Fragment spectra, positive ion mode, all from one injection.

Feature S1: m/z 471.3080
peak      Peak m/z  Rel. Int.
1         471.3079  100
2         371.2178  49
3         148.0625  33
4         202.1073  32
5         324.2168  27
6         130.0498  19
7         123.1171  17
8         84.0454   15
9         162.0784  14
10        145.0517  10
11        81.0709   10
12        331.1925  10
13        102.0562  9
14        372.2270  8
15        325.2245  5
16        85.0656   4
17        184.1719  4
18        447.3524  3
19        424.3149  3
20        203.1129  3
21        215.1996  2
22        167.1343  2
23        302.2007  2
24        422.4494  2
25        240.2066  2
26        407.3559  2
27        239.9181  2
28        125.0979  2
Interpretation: Tentative composition C24H43N2O7+. This scan alone may not settle the call. (p = 0.73). Retention 3.7 min.
Peak formulas, by exact mass: 471.3079 C24H43N2O7+ precursor; 372.2270 C18H32N2O6+•; 371.2178 C18H31N2O6+; 325.2245 C18H31NO4+•; 324.2168 C18H30NO4+; 215.1996 C13H27O2+; 202.1073 C9H16NO4+; 162.0784 C9H10N2O+•; 148.0625 C8H8N2O+•; 145.0517 C9H7NO+•; 130.0498 C5H8NO3+; 123.1171 C9H15+; 85.0656 C5H9O+; 84.0454 C4H6NO+; 81.0709 C6H9+

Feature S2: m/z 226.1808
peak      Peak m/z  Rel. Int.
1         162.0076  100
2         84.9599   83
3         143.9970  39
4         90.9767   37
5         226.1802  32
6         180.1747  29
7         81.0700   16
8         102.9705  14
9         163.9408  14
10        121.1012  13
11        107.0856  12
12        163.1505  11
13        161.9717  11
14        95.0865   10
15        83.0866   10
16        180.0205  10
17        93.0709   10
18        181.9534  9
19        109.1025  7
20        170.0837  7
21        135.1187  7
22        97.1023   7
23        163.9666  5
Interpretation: Composition C13H24NO2+; not identified further. This scan alone may not settle the call. Some main peaks are unassigned, so the spectrum may be mixed. Retention 3.7 min.

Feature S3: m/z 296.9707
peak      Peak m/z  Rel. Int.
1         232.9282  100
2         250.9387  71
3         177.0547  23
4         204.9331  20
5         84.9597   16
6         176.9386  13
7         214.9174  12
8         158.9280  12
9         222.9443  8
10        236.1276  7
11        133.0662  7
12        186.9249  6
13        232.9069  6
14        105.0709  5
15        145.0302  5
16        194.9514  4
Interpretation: Reads as inorganic or metal-containing ion. (p = 0.80). Retention 3.7 min.

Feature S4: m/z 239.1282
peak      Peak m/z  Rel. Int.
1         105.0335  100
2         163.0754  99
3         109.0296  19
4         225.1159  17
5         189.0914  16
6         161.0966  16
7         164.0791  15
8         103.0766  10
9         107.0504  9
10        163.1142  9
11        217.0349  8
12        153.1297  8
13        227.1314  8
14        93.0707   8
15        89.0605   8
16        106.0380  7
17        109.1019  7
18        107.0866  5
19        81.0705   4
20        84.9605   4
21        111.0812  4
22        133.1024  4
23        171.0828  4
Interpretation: Likely formula C13H18O4 ([M+H]+, ion C13H19O4+). Likely class: Benzene and substituted derivatives. (p = 0.85). Retention 3.7 min.
Candidates for C13H18O4 [M+H]+, with the chance of each: 1-(2-hydroxypropoxy)propan-2-yl benzoate, CC(O)COCC(C)OC(=O)c1ccccc1 (15%); 2-propan-2-yloxyethoxymethyl benzoate, CC(C)OCCOCOC(=O)c1ccccc1 (4%); not listed (81%)
Peak formulas, by exact mass: 189.0914 C12H13O2+ (CH6O2 lost); 163.0754 C10H11O2+ (C3H8O2 lost); 161.0966 C11H13O+ (C2H6O3 lost); 111.0812 C7H11O+; 109.1019 C8H13+; 107.0866 C8H11+; 105.0335 C7H5O+; 93.0707 C7H9+; 89.0605 C4H9O2+; 81.0705 C6H9+

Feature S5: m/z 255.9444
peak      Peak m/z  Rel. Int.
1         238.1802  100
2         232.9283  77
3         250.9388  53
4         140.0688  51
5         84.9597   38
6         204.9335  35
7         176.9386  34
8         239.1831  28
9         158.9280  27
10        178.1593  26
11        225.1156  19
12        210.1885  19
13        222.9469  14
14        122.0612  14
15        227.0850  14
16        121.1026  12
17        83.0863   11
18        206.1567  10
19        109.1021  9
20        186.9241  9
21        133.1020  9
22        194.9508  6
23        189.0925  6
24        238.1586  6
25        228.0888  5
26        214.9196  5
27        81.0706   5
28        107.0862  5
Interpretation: Reads as inorganic or metal-containing ion. This scan alone may not settle the call. (p = 0.78). Retention 3.8 min.

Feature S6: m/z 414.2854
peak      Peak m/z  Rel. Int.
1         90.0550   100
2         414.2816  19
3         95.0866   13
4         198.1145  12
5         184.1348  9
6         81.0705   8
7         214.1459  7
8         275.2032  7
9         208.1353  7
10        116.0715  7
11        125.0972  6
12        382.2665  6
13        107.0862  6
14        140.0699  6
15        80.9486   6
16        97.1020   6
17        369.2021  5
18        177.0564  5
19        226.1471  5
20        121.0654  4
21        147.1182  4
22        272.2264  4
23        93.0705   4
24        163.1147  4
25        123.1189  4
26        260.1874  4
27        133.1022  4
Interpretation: Tentative composition C22H40NO6+. (p = 0.82). Retention 3.8 min.
Peak formulas, by exact mass: 414.2816 C22H40NO6+ precursor; 140.0699 C7H10NO2+; 133.1022 C10H13+; 121.0654 C8H9O+; 116.0715 C5H10NO2+; 107.0862 C8H11+; 97.1020 C7H13+; 93.0705 C7H9+; 90.0550 C3H8NO2+; 81.0705 C6H9+

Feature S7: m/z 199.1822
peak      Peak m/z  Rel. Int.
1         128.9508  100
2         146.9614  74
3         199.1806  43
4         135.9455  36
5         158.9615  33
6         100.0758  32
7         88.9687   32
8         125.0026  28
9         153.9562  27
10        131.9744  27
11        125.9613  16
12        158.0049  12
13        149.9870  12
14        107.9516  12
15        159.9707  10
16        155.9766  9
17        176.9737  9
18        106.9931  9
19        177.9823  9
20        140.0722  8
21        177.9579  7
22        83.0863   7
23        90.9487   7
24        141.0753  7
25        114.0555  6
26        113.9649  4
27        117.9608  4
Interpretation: Low-mass fragments fit 83.0863 C6H11+. No confident formula. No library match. Retention 3.8 min.

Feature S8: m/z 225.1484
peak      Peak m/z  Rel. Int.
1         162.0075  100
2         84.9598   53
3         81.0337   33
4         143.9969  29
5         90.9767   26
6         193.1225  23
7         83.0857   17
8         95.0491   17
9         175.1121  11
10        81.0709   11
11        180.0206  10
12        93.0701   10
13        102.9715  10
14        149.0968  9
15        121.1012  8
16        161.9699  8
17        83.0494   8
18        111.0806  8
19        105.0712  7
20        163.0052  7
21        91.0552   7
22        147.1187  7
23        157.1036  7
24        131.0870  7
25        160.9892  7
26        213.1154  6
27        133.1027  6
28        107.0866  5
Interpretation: Likely formula C13H20O3 ([M+H]+, ion C13H21O3+). Some main peaks are unassigned, so the spectrum may be mixed. Retention 3.8 min.

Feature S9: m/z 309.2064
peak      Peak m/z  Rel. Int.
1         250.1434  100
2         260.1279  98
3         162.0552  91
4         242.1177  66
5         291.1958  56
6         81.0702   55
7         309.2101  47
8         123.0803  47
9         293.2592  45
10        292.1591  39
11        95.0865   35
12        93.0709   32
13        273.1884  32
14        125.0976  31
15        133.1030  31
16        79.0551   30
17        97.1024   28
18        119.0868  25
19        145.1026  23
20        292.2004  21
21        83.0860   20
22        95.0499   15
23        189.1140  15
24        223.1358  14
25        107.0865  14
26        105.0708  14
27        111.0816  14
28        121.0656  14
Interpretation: Tentative composition C18H29O4+. This scan alone may not settle the call. Retention 3.8 min.

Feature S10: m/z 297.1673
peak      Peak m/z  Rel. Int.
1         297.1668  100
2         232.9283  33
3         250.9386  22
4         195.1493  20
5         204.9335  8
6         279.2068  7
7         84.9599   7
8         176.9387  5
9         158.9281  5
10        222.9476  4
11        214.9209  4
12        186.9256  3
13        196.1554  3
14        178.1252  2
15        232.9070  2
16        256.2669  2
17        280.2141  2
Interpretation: Reads as inorganic or metal-containing ion. (p = 0.80). Retention 3.8 min.

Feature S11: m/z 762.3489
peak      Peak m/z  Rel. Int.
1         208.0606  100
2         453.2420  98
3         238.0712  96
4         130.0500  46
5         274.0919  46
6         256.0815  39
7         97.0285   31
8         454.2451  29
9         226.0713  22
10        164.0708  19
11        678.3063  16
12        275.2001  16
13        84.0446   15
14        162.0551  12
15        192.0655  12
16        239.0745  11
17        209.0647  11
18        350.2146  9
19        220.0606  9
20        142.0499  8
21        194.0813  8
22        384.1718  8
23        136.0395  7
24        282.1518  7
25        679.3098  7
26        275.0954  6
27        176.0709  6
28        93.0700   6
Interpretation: Low-mass fragments fit 142.0499 C6H8NO3+, 130.0500 C5H8NO3+, 93.0700 C7H9+, 84.0446 C4H6NO+. No confident formula. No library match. Retention 3.8 min.

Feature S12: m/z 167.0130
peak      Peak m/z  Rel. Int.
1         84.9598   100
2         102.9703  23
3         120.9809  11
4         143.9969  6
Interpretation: Reads as inorganic or metal-containing ion. (p = 0.80). Retention 3.8 min.

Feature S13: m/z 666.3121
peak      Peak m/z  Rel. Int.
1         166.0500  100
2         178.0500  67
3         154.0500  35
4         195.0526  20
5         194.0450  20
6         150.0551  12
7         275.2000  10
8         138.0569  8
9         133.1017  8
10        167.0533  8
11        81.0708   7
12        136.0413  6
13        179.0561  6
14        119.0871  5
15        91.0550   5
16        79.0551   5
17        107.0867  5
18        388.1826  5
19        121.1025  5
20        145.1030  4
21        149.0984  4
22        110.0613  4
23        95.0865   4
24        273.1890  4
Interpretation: Low-mass fragments fit 154.0500 C7H8NO3+, 133.1017 C10H13+, 91.0550 C7H7+, 81.0708 C6H9+, 79.0551 C6H7+. No confident formula. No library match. Retention 3.8 min.

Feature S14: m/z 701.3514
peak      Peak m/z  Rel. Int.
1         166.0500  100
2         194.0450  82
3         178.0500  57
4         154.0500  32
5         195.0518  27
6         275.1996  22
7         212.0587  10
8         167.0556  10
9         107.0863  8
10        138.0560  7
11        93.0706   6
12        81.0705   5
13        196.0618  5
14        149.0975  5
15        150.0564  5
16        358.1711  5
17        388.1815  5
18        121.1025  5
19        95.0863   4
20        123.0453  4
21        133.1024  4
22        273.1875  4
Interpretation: Ranked ion formulas (unconfirmed): C40H47F2N4O5+ (100% of fragment height). Top candidate: [M+H]+ of C40H46F2N4O5. If C40H47F2N4O5+: fragment formulas: 196.0618 C6H11FNO5+, 178.0500 C9H8NO3+, 166.0500 C8H8NO3+, 154.0500 C7H8NO3+, 150.0564 C5H9FNO3+, 149.0975 C7H14FO2+, 133.1024 C7H14FO+, 123.0453 C4H8FO3+, 121.1025 C6H14FO+, 95.0863 C7H11+, 81.0705 C6H9+. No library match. Retention 3.8 min.

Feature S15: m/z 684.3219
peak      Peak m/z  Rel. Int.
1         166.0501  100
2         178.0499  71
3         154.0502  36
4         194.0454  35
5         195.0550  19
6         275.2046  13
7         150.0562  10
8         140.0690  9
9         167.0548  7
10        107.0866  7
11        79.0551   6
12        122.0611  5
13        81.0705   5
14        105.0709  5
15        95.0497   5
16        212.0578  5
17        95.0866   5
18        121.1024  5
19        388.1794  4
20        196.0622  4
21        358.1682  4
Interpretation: Low-mass fragments fit 154.0502 C7H8NO3+, 105.0709 C8H9+, 81.0705 C6H9+, 79.0551 C6H7+. No confident formula. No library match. Retention 3.8 min.

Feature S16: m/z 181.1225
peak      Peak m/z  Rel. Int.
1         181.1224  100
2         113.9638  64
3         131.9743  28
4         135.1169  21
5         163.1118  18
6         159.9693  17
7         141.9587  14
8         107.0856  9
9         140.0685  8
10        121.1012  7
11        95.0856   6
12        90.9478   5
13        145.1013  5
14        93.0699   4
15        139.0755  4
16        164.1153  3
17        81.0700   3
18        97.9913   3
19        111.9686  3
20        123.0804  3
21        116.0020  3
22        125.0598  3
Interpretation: Likely formula C11H16O2 ([M+H]+, ion C11H17O2+). Retention 3.8 min.

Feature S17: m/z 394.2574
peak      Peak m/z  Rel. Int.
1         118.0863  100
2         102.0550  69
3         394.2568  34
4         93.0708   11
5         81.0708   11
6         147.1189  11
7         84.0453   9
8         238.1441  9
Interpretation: Tentative composition C22H36NO5+. This scan alone may not settle the call. (p = 0.59). Retention 3.8 min.
Peak formulas, by exact mass: 394.2568 C22H36NO5+ precursor; 238.1441 C13H20NO3+; 118.0863 C5H12NO2+; 102.0550 C4H8NO2+; 93.0708 C7H9+; 84.0453 C4H6NO+; 81.0708 C6H9+

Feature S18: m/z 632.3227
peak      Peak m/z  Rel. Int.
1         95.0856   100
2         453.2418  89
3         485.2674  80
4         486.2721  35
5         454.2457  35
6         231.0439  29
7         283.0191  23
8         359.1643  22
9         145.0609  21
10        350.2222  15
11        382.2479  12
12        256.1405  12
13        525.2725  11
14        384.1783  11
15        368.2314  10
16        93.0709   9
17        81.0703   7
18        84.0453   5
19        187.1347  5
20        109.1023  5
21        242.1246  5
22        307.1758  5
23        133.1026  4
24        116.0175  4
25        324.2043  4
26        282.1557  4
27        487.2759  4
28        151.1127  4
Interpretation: Low-mass fragments fit 145.0609 C5H9N2O3+, 95.0856 C7H11+, 84.0453 C4H6NO+, 81.0703 C6H9+. No confident formula. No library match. Retention 3.9 min.

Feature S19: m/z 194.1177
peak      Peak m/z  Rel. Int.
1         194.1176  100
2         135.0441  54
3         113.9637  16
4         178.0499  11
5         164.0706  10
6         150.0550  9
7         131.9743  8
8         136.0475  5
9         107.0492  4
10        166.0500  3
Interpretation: Likely formula C11H15NO2 ([M+H]+, ion C11H16NO2+). (p = 0.73). Retention 3.9 min.
Peak formulas, by exact mass: 194.1176 C11H16NO2+ precursor; 164.0706 C9H10NO2+ (C2H6 lost); 150.0550 C8H8NO2+ (C3H8 lost); 135.0441 C8H7O2+ (C3H9N lost); 107.0492 C7H7O+ (C4H9NO lost)

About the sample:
Species: Zea mays
MS platform: Q-Exactive
Preparation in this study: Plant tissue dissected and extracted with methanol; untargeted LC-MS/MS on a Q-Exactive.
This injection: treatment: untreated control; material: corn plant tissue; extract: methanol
Project: Corn-Bacillus Interaction V
MassIVE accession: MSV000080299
